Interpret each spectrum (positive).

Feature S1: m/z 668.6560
60.0453	100	C2H6NO+
668.6569	90	C42H86NO4+ (precursor)
650.6429	88	C42H84NO3+ (loss of H2O)
282.2794	53	C18H36NO+
264.2694	49	C18H34N+
300.2900	30	C18H38NO2+
91.9295	29
651.6536	22
83.0864	17	C6H11+
81.0705	16	C6H9+
-> Tentatively the lipid Cer 42:0;O3 (C42H85NO4, [M+H]+). Confidence 0.70. Observed at 14.8 min.

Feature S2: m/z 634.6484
266.2842	100	C18H36N+
268.3000	95	C18H38N+
634.6501	88	C42H84NO2+ (precursor)
616.6396	32	C42H82NO+ (loss of H2O)
368.3897	25	C24H50NO+
69.0706	20	C5H9+
83.0863	16	C6H11+
265.2718	15
264.2687	15	C18H34N+
81.0705	12	C6H9+
-> Best ion formula, uncertain: C42H84NO2+. A better scan would help confirm this. Confidence 0.87. Observed at 14.9 min.

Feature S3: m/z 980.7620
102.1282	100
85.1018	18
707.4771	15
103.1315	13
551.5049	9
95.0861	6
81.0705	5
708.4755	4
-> By mass alone: 102.1282 C6H16N+, 95.0861 C7H11+, 85.1018 C6H13+. Observed at 15.6 min.

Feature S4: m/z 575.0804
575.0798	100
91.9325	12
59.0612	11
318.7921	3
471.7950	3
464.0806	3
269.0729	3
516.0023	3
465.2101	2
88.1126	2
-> By mass alone: 88.1126 C5H14N+, 59.0612 C2H7N2+. Observed at 17.7 min.

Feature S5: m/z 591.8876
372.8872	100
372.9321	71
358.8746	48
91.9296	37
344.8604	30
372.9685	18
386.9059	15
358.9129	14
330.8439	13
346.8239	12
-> Reads as inorganic or metal-containing ion. Confidence 0.80. Observed at 18.6 min.

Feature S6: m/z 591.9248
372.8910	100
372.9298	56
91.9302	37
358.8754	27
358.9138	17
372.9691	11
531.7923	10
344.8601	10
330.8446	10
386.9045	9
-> Reads as inorganic or metal-containing ion. Confidence 0.80. Observed at 18.6 min.

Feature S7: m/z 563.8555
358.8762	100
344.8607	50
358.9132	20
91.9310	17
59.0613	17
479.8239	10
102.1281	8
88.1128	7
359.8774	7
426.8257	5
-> Reads as inorganic or metal-containing ion. Confidence 0.80. Observed at 18.8 min.

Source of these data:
Source: Homo sapiens
Acquired on: Q-Exactive
Preparation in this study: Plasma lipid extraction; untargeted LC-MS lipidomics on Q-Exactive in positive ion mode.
Method: positive mode LC-MS, Q-Exactive
Clinical group: early-stage lung cancer
Material: plasma
Title: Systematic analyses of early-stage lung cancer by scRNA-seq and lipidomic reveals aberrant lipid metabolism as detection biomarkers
